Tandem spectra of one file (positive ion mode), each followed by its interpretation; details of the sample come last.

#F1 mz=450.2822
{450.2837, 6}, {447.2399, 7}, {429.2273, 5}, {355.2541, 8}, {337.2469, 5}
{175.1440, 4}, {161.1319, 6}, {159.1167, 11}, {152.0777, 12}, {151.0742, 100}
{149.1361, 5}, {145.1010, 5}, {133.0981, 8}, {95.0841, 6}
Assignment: Low-mass fragments fit 161.1319 C12H17+, 159.1167 C12H15+. Elutes at 5.0 min.

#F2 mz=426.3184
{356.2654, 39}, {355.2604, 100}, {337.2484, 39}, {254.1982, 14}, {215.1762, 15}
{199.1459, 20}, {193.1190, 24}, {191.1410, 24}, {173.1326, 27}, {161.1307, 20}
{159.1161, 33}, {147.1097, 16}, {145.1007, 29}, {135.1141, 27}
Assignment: Tentatively Muricholic acid, CC(CCC(=O)O)C1CCC2C3C(O)C(O)C4CC(O)CCC4(C)C3CCC12C or a related isomer (C24H40O5, [M+NH4]+). Some main peaks are unassigned, so the spectrum may be mixed. Elutes at 5.0 min.

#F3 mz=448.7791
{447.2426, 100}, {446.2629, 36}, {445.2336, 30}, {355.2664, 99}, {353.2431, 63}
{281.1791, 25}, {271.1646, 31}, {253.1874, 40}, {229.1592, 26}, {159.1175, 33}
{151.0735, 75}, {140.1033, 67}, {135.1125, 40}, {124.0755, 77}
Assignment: Low-mass fragments fit 159.1175 C12H15+, 135.1125 C5H15N2O2+. Elutes at 5.1 min.

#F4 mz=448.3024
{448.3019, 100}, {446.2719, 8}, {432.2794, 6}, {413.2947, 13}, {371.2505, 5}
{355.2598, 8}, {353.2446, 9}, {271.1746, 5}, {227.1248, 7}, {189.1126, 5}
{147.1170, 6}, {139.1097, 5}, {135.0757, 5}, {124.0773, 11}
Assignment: Best ion formula, uncertain: C24H43NNaO5+. This ion alone may not settle the call. Elutes at 5.1 min.

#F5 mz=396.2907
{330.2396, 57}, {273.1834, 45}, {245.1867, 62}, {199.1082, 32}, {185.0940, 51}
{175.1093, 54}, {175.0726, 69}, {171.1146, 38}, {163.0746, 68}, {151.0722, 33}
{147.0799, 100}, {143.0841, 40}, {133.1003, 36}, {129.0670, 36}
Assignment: Low-mass fragments fit 133.1003 C10H13+. Elutes at 5.2 min.

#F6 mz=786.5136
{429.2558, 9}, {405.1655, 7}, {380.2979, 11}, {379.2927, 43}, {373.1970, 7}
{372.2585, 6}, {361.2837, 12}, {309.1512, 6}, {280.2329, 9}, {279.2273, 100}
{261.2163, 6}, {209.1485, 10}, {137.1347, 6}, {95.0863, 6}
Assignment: Low-mass fragments fit 95.0863 C7H11+. Elutes at 5.2 min.

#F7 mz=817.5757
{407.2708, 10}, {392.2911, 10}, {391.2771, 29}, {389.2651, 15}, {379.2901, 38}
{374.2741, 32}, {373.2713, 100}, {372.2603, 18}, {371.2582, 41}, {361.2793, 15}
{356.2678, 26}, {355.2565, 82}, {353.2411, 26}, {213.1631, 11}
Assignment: The ion is C48H81O10+. A better scan would help confirm this. Some main peaks are unassigned, so the spectrum may be mixed. Elutes at 5.3 min.

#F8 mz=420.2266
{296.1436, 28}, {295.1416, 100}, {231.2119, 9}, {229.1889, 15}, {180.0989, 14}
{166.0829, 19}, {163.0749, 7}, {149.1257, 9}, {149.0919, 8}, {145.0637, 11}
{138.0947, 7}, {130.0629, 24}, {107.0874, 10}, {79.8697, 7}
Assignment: Not annotated. Elutes at 5.3 min.

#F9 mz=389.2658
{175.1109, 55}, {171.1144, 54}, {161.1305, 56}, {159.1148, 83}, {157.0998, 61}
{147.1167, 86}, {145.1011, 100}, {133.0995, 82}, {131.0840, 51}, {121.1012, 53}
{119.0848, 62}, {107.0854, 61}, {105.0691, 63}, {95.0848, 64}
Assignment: The ion is C24H37O4+. Elutes at 5.4 min.

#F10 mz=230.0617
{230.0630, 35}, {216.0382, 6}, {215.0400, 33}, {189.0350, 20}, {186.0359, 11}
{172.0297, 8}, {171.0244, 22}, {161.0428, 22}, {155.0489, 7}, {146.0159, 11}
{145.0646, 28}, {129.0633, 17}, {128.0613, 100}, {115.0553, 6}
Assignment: Best ion formula, uncertain: C13H12NOS+. This spectrum alone may not be enough to confirm it. Elutes at 5.4 min.
Assigned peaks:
128.0613 C10H8+•
145.0646 C10H9O+ (C3H3NS lost)
155.0489 C11H7O+ (C2H5NS lost)
186.0359 C11H8NS+ (C2H4O lost)
215.0400 C12H9NOS+•
230.0630 precursor
Ranked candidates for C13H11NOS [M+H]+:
2,4-dimethylbenzo[e][1,3]benzothiazol-5-ol, Cc1nc2c(s1)c(C)c(O)c1ccccc12: 0.32
other: 0.68

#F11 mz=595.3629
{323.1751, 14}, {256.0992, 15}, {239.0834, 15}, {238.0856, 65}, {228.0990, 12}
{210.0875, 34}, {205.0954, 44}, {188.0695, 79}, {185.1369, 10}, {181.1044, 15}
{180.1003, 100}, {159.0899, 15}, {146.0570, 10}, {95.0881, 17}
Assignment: No annotation. Elutes at 5.4 min.

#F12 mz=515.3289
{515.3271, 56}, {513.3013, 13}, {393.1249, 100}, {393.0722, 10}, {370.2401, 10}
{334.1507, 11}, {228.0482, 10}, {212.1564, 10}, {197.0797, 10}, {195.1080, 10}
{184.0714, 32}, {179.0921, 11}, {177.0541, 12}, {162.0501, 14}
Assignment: No confident match or formula. Elutes at 5.5 min.

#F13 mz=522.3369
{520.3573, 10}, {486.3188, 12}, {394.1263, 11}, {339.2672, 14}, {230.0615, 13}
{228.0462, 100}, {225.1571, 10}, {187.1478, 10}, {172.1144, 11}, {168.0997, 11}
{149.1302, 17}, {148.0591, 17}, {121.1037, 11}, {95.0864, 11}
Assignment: Low-mass fragments fit 95.0864 C7H11+. Elutes at 5.5 min.

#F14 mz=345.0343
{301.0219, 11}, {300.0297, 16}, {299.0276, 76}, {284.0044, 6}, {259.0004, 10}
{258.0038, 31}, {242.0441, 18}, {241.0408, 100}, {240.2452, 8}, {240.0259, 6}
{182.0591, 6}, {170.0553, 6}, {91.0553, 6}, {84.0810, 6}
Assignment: Likely formula C16H12N2O3S2 ([M+H]+, ion C16H13N2O3S2+). Elutes at 5.5 min.
Assigned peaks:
182.0591 C12H8NO+
258.0038 C13H8NOS2+ (C3H5NO2 lost)
259.0004 C12H7N2OS2+ (C4H6O2 lost)
301.0219 C15H11NO2S2+•
Ranked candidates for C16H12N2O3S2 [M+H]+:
COc1ccc2c(ccc3nc(C4=NC(C(=O)O)CS4)sc32)c1 (in silico): 0.09
O=C(O)C1CSC(C2=NC3=CC(C=c4cc(O)ccc4=C3)S2)=N1: 0.03
other: 0.88

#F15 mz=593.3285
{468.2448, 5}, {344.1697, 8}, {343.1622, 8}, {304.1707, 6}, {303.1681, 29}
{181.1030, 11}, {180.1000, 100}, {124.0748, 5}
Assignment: Best ion formula, uncertain: C33H45N4O6+. A better scan would help confirm this. Elutes at 5.6 min.
Assigned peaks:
124.0748 C7H10NO+
303.1681 C17H23N2O3+
343.1622 C14H23N4O6+
Ranked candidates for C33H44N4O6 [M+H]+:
Urobilinogen, CCC1=C(C)C(Cc2[nH]c(Cc3[nH]c(CC4NC(=O)C(C)=C4CC)c(C)c3CCC(=O)O)c(CCC(=O)O)c2C)NC1=O: 0.30
other: 0.70

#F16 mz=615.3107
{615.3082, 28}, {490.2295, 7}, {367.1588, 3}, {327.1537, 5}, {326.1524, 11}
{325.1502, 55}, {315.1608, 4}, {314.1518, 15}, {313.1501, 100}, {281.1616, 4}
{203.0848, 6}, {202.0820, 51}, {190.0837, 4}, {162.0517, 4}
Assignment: [M+Na]+ of C33H44N4O6, probably Urobilinogen, CCC1=C(C)C(Cc2[nH]c(Cc3[nH]c(CC4NC(=O)C(C)=C4CC)c(C)c3CCC(=O)O)c(CCC(=O)O)c2C)NC1=O. Likely class: Tetrapyrroles and derivatives. Elutes at 5.6 min.
Assigned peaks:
202.0820 C7H12N3O4+
490.2295 C26H33N3NaO5+
615.3082 precursor
Ranked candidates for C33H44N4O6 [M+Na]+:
Urobilinogen, CCC1=C(C)C(Cc2[nH]c(Cc3[nH]c(CC4NC(=O)C(C)=C4CC)c(C)c3CCC(=O)O)c(CCC(=O)O)c2C)NC1=O: 0.71
CCC1=C(C)C(Cc2[nH]c(Cc3[nH]c(CC4NC(=O)C(CC)=C4C)c(C)c3CCC(=O)O)c(CCC(=O)O)c2C)NC1=O: 0.08
other: 0.21

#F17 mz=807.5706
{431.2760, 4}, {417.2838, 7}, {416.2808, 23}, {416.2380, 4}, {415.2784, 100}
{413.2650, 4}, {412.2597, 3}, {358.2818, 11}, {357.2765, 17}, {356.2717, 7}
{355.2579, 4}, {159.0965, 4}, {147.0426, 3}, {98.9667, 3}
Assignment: Best ion formula, uncertain: C48H80NaO8+. Elutes at 5.6 min.

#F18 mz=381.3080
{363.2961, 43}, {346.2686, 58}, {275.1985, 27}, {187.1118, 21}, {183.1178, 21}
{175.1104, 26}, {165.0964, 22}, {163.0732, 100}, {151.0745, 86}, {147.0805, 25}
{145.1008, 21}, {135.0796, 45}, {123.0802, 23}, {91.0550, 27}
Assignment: Neutral losses: H2O to 363.2961. Low-mass fragments fit 145.1008 C11H13+, 91.0550 C7H7+. Commonly read as 91.0550 (benzyl or tropylium), though other structures fit. Elutes at 5.6 min.

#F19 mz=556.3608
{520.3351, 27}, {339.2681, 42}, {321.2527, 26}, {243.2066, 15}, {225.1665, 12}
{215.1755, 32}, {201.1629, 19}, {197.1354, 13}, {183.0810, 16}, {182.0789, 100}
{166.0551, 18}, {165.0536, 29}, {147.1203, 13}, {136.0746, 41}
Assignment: Likely Tyr-DCA, CC(CCC(=O)NC(Cc1ccc(O)cc1)C(=O)O)C1CCC2C3CCC4CC(O)CCC4(C)C3CC(O)C12C or a close isomer (C33H49NO6, [M+H]+). Likely class: Steroids and steroid derivatives. Elutes at 5.8 min.
Assigned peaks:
136.0746 C8H10NO+
165.0536 C9H9O3+
201.1629 C15H21+
339.2681 C24H35O+
Ranked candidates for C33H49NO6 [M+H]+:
Tyr-DCA, CC(CCC(=O)NC(Cc1ccc(O)cc1)C(=O)O)C1CCC2C3CCC4CC(O)CCC4(C)C3CC(O)C12C: 0.34
Tyr-CDCA, CC(CCC(=O)NC(Cc1ccc(O)cc1)C(=O)O)C1CCC2C3C(O)CC4CC(O)CCC4(C)C3CCC12C: 0.05
other: 0.61

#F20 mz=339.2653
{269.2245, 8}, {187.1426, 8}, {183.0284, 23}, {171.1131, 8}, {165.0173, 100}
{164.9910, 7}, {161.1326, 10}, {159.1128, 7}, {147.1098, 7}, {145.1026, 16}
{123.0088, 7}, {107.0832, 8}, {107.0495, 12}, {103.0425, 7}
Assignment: Low-mass fragments fit 161.1326 C12H17+, 107.0495 C7H7O+. Elutes at 5.8 min.

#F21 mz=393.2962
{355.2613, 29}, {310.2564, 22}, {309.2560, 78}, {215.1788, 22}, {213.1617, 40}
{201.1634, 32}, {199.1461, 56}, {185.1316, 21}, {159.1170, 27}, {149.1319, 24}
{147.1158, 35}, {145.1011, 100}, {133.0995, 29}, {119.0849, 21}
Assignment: Tentatively Deoxycholic acid, CC(CCC(=O)O)C1CCC2C3CCC4CC(O)CCC4(C)C3CC(O)C12C or a related isomer (C24H40O4, [M+H]+). Elutes at 5.9 min.

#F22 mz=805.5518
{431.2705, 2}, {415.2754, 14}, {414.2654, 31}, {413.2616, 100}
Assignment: Best ion formula, uncertain: C48H76NaO8+. The selected precursor is its M+2 isotope peak. Elutes at 5.9 min.

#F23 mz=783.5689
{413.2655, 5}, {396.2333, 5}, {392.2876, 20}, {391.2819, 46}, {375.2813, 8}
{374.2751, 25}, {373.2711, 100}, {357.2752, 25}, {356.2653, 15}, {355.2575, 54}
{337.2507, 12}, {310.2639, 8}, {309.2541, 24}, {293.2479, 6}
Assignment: Best ion formula, uncertain: C48H77O8+. The selected precursor is its M+2 isotope peak. Elutes at 5.9 min.

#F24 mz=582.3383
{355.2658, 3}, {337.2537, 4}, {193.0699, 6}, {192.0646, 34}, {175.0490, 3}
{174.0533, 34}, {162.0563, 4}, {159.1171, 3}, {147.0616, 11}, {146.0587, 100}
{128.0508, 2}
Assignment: The ion is C34H48NO7+. A better scan would help confirm this. Elutes at 5.9 min.

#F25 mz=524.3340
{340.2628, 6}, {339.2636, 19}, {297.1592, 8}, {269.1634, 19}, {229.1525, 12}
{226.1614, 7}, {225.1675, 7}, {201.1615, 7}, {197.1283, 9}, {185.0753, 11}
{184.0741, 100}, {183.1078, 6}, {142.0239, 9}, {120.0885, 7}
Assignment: No confident match or formula. Elutes at 6.1 min.

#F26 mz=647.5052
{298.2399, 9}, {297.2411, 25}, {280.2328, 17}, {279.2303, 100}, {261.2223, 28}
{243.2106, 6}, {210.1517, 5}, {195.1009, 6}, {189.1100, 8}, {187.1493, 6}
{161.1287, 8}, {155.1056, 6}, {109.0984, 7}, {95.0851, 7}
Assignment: Best ion formula, uncertain: C36H71O9+. A better scan would help confirm this. Elutes at 6.2 min.
Assigned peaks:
95.0851 C7H11+
155.1056 C9H15O2+
195.1009 C11H15O3+
243.2106 C18H27+
261.2223 C18H29O+
279.2303 C18H31O2+
297.2411 C18H33O3+
Ranked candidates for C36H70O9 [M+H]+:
O=C(O)CCCCCCCC(O)C(O)CCCCCCCCOC(=O)CCCCCCCC(O)C(O)CCCCCCCCO: 0.15
other: 0.85

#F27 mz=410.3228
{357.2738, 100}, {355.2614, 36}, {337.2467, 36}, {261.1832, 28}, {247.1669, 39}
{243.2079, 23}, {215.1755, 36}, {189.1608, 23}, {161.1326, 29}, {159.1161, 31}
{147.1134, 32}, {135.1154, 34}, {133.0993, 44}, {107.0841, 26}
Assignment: Low-mass fragments fit 161.1326 C12H17+, 159.1161 C12H15+. Elutes at 6.3 min.

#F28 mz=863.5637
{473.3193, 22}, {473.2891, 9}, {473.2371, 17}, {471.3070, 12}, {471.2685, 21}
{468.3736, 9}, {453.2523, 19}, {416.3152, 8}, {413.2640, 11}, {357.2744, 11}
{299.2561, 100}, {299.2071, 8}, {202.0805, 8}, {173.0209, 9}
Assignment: A weak lead: PI 36:2, C45H83O13P, [M+H]+. Elutes at 6.3 min.
Assigned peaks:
173.0209 C3H10O6P+
299.2561 C18H35O3+
413.2640 C19H42O7P+
453.2523 C28H38O3P+

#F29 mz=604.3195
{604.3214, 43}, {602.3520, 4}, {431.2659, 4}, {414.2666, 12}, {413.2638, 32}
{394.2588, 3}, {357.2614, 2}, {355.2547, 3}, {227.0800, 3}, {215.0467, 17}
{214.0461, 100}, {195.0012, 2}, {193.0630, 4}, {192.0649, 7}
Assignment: Best ion formula, uncertain: C34H47NNaO7+. Elutes at 6.3 min.
Assigned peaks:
192.0649 C10H10NO3+
193.0630 C12H10NaO+
214.0461 C10H9NNaO3+
413.2638 C24H38NaO4+
604.3214 precursor
Ranked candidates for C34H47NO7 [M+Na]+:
CC(CCC(=O)O)C1CCC2C3C(O)CC4CC(OC(=O)CC5C(=O)Nc6ccccc65)CCC4(C)C3CC(O)C12C (in silico): 0.23
other: 0.77

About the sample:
Species: Mus musculus
MS platform: maXis
Preparation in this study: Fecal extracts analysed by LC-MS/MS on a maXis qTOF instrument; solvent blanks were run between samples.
Method: maXis qTOF, LC-MS/MS
Material: feces
Time: before antibiotics
Treatment: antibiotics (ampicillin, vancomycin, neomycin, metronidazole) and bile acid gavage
Data set: Antibiotic Mice Gavage Fecal Longitudinal Study
Accession: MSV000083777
